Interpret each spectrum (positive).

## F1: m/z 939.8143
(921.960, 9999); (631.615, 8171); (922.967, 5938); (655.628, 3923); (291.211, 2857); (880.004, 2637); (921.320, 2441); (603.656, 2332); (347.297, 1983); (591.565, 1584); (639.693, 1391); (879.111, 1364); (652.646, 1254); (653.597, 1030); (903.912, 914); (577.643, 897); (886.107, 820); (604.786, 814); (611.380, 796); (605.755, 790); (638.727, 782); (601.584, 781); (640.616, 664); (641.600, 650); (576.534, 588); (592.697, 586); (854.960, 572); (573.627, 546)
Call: Best ion formula, uncertain: C59H107N2O6+. Another ion of the same compound would help confirm this. Observed at 1642 s.

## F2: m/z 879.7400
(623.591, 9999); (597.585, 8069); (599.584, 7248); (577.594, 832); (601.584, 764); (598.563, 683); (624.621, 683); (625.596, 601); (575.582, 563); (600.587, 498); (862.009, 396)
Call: Ion formula C55H100NaO6+; adduct and structure open. This scan alone may not settle the call. Observed at 1665 s.

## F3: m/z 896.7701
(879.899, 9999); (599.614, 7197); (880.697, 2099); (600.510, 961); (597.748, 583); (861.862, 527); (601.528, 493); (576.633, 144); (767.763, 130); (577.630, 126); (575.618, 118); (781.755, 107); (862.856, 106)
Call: Ion formula C57H102NO6+; adduct and structure open. This scan alone may not settle the call. Much of the strong signal is not assigned to this ion. Observed at 1610 s.

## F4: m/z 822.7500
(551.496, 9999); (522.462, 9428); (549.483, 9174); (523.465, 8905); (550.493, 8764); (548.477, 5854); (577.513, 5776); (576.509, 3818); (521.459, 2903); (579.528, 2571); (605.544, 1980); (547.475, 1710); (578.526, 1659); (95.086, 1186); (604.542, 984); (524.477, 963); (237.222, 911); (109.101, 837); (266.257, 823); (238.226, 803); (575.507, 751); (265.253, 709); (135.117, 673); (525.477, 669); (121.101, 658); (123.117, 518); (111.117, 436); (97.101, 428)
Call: Best ion formula, uncertain: C51H98NO6+. What was isolated is the M+2 isotope of that ion. Observed at 1630 s.

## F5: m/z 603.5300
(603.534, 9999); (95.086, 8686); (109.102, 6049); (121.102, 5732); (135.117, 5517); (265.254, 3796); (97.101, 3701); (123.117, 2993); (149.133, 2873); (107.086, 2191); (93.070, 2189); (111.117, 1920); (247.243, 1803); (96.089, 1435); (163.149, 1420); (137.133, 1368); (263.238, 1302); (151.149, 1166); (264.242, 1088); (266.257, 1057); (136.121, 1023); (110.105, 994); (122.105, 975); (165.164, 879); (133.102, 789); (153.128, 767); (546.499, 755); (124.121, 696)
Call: Low-mass fragments fit 165.164 C12H21+, 163.149 C12H19+, 153.128 C10H17O+, 151.149 C11H19+, 149.133 C11H17+, 137.133 C10H17+, 135.117 C10H15+, 133.102 C10H13+, 123.117 C9H15+, 121.102 C9H13+, 111.117 C8H15+, 109.102 C8H13+, 107.086 C8H11+, 97.101 C7H13+, 95.086 C7H11+, 93.070 C7H9+. Candidate ion formulas, none certain: C34H71N2O6+ (score 0.27, explains 87%). Observed at 1665 s.

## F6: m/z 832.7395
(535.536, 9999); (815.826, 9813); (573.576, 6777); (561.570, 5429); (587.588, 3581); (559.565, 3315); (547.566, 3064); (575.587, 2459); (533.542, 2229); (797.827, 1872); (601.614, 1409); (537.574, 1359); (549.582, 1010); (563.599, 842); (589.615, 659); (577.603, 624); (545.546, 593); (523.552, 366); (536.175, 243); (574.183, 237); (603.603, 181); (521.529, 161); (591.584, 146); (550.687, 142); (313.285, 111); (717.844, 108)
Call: Best ion formula, uncertain: C52H98NO6+. Observed at 1622 s.

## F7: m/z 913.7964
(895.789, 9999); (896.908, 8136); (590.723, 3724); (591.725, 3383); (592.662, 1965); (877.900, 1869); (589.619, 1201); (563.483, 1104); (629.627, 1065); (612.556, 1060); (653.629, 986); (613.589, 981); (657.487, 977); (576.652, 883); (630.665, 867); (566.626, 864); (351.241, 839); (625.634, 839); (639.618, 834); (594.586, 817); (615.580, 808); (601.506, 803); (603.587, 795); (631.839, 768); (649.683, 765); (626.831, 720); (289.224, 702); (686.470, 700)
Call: Best ion formula, uncertain: C57H105N2O6+. Another ion of the same compound would help confirm this. Observed at 1640 s.

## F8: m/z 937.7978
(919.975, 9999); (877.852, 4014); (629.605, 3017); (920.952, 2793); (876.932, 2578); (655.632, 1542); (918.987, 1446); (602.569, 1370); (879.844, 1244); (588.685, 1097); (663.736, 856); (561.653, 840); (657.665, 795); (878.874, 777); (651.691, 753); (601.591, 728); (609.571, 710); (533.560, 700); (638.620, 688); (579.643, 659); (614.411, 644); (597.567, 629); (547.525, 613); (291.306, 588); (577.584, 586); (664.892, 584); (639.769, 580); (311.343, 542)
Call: Best ion formula, uncertain: C59H105N2O6+. Another ion of the same compound would help confirm this. Observed at 1615 s.

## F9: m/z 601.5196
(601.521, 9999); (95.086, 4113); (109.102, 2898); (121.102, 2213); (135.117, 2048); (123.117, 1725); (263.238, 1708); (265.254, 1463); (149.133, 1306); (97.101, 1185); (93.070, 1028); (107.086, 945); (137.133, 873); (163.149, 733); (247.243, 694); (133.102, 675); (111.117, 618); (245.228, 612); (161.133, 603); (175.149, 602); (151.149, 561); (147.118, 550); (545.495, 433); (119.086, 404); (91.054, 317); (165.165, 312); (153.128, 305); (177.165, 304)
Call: Best ion formula, uncertain: C39H69O4+. Observed at 1637 s.
Fragment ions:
  m/z 91.054 C7H7+
  m/z 93.070 C7H9+
  m/z 95.086 C7H11+
  m/z 97.101 C7H13+
  m/z 107.086 C8H11+
  m/z 109.102 C8H13+
  m/z 111.117 C8H15+
  m/z 119.086 C9H11+
  m/z 121.102 C9H13+
  m/z 123.117 C9H15+
  m/z 133.102 C10H13+
  m/z 135.117 C10H15+
  m/z 137.133 C10H17+
  m/z 147.118 C11H15+
  m/z 149.133 C11H17+
  m/z 151.149 C11H19+
  m/z 153.128 C10H17O+
  m/z 161.133 C12H17+
  m/z 163.149 C12H19+
  m/z 165.165 C12H21+
  m/z 175.149 C13H19+
  m/z 177.165 C13H21+
  m/z 245.228 C18H29+
  m/z 247.243 C18H31+
  m/z 263.238 C18H31O+
  m/z 265.254 C18H33O+
  m/z 545.495 C36H65O3+
  m/z 601.521 C39H69O4+ (precursor)

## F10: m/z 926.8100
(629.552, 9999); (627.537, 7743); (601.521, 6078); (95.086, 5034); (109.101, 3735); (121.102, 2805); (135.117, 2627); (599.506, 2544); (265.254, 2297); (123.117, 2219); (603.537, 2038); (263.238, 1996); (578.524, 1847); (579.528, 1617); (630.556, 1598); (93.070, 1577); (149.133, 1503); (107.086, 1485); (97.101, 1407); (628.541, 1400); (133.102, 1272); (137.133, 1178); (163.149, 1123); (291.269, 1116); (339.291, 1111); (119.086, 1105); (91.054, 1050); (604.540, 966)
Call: Best ion formula, uncertain: C59H106NO6+. Observed at 1667 s.

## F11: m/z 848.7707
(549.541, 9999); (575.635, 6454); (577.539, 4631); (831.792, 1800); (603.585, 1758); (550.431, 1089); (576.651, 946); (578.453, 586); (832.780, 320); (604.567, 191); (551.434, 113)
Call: Ion formula C53H102NO6+; adduct and structure open. This scan alone may not settle the call. Observed at 1659 s.

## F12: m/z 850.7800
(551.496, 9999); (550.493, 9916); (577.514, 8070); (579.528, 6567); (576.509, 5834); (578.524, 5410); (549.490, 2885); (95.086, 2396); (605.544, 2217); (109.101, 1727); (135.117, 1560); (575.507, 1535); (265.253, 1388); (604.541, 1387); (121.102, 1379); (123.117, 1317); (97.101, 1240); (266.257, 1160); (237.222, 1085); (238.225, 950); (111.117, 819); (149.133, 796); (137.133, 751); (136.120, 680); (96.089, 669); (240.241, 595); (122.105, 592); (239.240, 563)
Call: Best ion formula, uncertain: C53H102NO6+. What was isolated is the M+2 isotope of that ion. Observed at 1659 s.

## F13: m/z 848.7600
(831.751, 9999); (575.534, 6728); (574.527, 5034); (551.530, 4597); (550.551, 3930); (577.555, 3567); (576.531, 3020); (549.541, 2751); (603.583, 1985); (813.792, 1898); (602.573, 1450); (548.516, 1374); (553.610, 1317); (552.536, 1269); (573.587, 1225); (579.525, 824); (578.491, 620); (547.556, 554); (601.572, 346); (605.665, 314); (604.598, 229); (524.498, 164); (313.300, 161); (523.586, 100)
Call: Best ion formula, uncertain: C53H100NO6+. What was isolated is the M+2 isotope of that ion. Observed at 1642 s.

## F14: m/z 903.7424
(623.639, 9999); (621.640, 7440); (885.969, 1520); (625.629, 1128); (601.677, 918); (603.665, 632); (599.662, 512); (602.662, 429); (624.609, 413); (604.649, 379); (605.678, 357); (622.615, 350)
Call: Ion formula C57H100NaO6+; adduct and structure open. This scan alone may not settle the call. Observed at 1642 s.

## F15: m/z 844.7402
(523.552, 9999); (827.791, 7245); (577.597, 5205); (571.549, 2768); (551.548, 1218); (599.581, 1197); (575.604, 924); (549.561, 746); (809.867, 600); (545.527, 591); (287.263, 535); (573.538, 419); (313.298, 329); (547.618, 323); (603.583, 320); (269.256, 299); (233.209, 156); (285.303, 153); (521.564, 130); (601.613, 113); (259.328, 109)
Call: Ion formula C53H98NO6+; adduct and structure open. This scan alone may not settle the call. Observed at 1628 s.

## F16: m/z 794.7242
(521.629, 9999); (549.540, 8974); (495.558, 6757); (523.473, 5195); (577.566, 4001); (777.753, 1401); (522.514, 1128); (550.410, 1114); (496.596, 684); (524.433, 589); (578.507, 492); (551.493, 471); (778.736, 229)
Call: Best ion formula, uncertain: C49H96NO6+. Observed at 1628 s.

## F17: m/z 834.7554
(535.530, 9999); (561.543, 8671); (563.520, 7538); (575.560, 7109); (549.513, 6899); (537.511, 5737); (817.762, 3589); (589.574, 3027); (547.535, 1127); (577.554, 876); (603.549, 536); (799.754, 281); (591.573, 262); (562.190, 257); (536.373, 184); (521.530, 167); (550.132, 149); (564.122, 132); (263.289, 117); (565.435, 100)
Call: Ion formula C52H100NO6+; adduct and structure open. This scan alone may not settle the call. Observed at 1646 s.

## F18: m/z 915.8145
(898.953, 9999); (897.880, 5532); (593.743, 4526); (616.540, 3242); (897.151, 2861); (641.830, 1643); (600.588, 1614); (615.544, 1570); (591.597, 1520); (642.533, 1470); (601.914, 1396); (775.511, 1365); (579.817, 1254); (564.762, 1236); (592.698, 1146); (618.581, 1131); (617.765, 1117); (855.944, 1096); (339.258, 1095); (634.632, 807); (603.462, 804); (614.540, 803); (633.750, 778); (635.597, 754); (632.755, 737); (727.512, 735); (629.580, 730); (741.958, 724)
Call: Best ion formula, uncertain: C57H107N2O6+. Another ion of the same compound would help confirm this. Observed at 1665 s.

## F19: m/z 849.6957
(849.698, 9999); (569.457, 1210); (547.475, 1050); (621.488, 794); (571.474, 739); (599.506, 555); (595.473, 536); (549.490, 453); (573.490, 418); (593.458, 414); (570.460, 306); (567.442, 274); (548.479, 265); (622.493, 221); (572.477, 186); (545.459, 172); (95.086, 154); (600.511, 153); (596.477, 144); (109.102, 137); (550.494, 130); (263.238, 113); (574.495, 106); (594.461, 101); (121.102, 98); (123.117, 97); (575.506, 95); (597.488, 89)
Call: Best ion formula, uncertain: C53H94NaO6+. Observed at 1610 s.
Fragment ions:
  m/z 95.086 C7H11+
  m/z 109.102 C8H13+
  m/z 121.102 C9H13+
  m/z 123.117 C9H15+
  m/z 263.238 C18H31O+
  m/z 545.459 C35H61O4+
  m/z 547.475 C35H63O4+
  m/z 549.490 C35H65O4+
  m/z 573.490 C37H65O4+
  m/z 575.506 C37H67O4+
  m/z 593.458 C37H62NaO4+
  m/z 599.506 C39H67O4+
  m/z 621.488 C39H66NaO4+
  m/z 849.698 C53H94NaO6+ (precursor)

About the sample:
Mass spectrometer: LTQ Velos ETD
Run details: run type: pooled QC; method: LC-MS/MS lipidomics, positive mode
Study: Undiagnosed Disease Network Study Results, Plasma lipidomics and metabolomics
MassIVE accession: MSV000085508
